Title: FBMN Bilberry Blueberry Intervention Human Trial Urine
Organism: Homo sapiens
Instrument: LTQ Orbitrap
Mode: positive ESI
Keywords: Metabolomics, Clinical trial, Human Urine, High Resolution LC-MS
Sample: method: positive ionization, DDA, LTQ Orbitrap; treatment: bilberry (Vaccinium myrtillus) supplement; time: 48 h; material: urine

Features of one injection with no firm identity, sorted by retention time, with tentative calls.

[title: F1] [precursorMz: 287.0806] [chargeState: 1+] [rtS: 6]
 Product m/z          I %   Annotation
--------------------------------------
     70.9339            7
     70.9485           11
     70.9506           10
     70.9610            8
     70.9651            7
     70.9840            7
     70.9970            7
     71.0138            6
    177.0672          100  C7H14O3P+
    197.2525            7
//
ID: Tentative composition C9H21O6P2+. A better scan would help confirm this.
Candidates for C9H20O6P2 [M+H]+, with the chance of each: CCC1(COP(C)(=O)OC)COP(C)(=O)OC1 24% | something else 76%

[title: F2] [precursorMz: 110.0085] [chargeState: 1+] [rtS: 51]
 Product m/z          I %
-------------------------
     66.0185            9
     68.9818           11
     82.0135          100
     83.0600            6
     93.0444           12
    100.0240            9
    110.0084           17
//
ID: Probably not a sample metabolite as such: magnesium adduct ion, MgC3H4NO2+.

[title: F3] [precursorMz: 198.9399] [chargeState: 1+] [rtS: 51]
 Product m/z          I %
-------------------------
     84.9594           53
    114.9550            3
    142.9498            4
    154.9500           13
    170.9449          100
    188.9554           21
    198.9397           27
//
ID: Likely inorganic or metal-containing ion.

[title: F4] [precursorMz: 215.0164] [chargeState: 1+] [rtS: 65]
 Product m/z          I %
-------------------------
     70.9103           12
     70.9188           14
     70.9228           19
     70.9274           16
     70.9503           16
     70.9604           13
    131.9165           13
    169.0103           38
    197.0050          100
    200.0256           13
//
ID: Ion C6H8NaO7+, likely [M+Na]+ of C6H8O7; structure open. Much of the strong signal is not assigned to this ion.

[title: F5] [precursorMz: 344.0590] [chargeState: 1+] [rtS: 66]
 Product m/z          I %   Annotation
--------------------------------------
    131.9063            8
    131.9545            8
    152.0317           59 C5H7NNaO3+
    170.0421          100 C5H9NNaO4+
    190.9881           20
    197.1144           10
    197.1706            8
    200.0292            9
    215.0159           49  C6H8NaO7+
    340.8780           27
//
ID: Tentative composition C11H15NNaO10+. Class: Carboxylic acids and derivatives.

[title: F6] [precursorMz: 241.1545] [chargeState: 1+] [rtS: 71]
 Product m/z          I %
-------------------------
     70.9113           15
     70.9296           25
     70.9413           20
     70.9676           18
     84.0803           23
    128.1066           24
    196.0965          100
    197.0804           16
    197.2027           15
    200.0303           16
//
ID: Tentative composition C12H21N2O3+. Much of the strong signal is not assigned to this ion.

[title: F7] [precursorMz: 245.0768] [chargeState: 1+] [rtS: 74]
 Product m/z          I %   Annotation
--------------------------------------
     70.9226           12
     70.9298           10
     70.9481           16
     70.9519           12
     70.9667            9
     70.9973            9
    155.0448           11 C6H7N2O3+ loss of C3H6O3
    179.0448           26 C8H7N2O3+ loss of CH6O3
    200.0276           11
    209.0556          100 C9H9N2O4+ loss of 2 H2O
//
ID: [M+H]+ of C9H12N2O6; probably Pseudouridine, O=c1[nH]cc(C2OC(CO)C(O)C2O)c(=O)[nH]1 or a near isomer.
Candidates for C9H12N2O6 [M+H]+, with the chance of each: Pseudouridine, O=c1[nH]cc(C2OC(CO)C(O)C2O)c(=O)[nH]1 32% | 5-(3,4,5-trihydroxyoxan-2-yl)-1H-pyrimidine-2,4-dione, O=c1[nH]cc(C2OCC(O)C(O)C2O)c(=O)[nH]1 19% | NC(=O)c1coc(C2OC(CO)C(O)C2O)n1 5% | something else 44%

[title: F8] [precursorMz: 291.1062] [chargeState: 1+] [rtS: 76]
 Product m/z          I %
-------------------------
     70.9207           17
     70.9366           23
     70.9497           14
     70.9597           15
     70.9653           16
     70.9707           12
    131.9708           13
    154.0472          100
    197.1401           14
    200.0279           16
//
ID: Ion formula C11H16N4NaO4+; adduct and structure open. This ion alone may not settle the call. Much of the strong signal is not assigned to this ion.

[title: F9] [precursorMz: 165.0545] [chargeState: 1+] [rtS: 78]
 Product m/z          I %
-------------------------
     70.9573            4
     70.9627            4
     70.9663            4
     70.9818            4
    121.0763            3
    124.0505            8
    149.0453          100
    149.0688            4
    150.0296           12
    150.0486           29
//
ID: Tentative composition C9H9O3+. Much of the strong signal is not assigned to this ion.

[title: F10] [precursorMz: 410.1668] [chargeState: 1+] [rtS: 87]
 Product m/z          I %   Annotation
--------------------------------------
    131.9205           14
    197.1254           14
    200.0296           15
    235.1166           12  C10H19O6+
    253.1293           19 C11H17N4O3+
    295.1031          100 C12H15N4O5+
    335.0361           30
    340.8881           39
    342.8654           12
    392.1556           75 C17H22N5O6+ loss of H2O
//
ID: [M+H]+ of C17H23N5O7; best candidate, uncertain: Queuosine, N=c1nc(O)c2c(CNC3C=CC(O)C3O)cn(C3OC(CO)C(O)C3O)c2[nH]1.
Candidates for C17H23N5O7 [M+H]+, with the chance of each: Queuosine, N=c1nc(O)c2c(CNC3C=CC(O)C3O)cn(C3OC(CO)C(O)C3O)c2[nH]1 69% | something else 31%

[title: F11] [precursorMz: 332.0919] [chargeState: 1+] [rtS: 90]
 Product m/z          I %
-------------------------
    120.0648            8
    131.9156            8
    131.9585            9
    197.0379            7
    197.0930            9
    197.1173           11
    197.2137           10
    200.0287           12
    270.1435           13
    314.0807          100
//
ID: Mass differences fit H2O to 314.0807.

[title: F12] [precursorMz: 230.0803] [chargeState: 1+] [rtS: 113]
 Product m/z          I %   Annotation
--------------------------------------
     70.9429            3
     70.9559            3
    156.0806            6 C11H10N+ loss of C2H2O3
    168.0804            7 C12H10N+ loss of CH2O3
    170.0598           49 C11H8NO+ loss of C2H4O2
    184.0753           19 C12H10NO+ loss of CH2O2
    184.0966          100
    202.0861           13 C12H12NO2+ loss of CO
    202.1070            6
    212.0704           19 C13H10NO2+ loss of H2O
//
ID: Tentative composition C13H12NO3+.

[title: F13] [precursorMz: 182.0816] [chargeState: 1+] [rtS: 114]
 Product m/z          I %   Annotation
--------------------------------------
     70.9402           10
     70.9455            9
     70.9483           10
     70.9584           11
     70.9657            9
     70.9794           12
    120.0894            8
    136.0754           28 C8H10NO+ loss of CH2O2
    164.0708           13 C9H10NO2+ loss of H2O
    165.0543          100 C9H9O3+ loss of NH3
//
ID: Tentative composition C9H12NO3+.
Candidates for C9H11NO3 [M+H]+, with the chance of each: Tyrosine, NC(Cc1ccc(O)cc1)C(=O)O 19% | something else 81%

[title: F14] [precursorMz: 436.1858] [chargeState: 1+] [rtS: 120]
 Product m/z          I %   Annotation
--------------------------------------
    131.9536           13
    197.1035           14 C10H15NO3+•
    200.0295           16
    246.1448           45
    283.6848           24
    288.0645           28 C18H10NO3+
    305.0912           56 C18H13N2O3+
    340.9158           41
    418.1747           38 C24H24N3O4+ loss of H2O
    419.1591          100 C24H23N2O5+ loss of NH3
//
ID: Tentative composition C24H26N3O5+.

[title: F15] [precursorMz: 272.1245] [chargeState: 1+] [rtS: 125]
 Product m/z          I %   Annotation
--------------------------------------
     70.9211           13
     70.9407           18
     70.9548           16
     70.9584           11
     70.9728           16
     71.0032           12
    197.0916          100 C9H13N2O3+ loss of C2H5NO2
    200.0288           13
    226.1181           76 C10H16N3O3+ loss of CH2O2
    254.1134           74 C11H16N3O4+ loss of H2O
//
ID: Ion C11H18N3O5+, likely [M+H]+ of C11H17N3O5; structure open. A better scan would help confirm this.
